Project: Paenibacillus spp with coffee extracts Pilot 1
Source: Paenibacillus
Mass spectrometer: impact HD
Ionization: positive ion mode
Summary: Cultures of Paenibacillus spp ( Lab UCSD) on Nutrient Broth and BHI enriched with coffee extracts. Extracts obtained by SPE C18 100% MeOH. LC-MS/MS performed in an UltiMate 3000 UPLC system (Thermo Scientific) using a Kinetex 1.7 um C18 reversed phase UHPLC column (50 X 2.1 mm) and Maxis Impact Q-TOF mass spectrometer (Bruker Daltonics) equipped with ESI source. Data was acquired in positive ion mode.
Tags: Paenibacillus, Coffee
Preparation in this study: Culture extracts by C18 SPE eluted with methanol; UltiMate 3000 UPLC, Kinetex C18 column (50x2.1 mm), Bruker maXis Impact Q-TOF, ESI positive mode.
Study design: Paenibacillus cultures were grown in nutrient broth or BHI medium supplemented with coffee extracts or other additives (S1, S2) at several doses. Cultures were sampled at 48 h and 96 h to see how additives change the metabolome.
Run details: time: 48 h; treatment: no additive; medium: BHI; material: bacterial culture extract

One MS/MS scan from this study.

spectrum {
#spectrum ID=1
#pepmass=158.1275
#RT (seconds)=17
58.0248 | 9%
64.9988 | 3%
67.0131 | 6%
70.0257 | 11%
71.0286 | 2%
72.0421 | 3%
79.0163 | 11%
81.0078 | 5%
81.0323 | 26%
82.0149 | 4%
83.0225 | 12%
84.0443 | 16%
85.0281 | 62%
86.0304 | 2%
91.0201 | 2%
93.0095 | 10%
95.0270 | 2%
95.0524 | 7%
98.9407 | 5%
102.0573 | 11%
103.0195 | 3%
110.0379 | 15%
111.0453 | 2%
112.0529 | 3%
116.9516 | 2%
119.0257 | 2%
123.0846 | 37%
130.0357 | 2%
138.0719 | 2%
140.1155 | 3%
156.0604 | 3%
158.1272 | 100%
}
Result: Low-mass fragments fit 84.0443 C4H6NO+. Formula: undetermined. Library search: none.
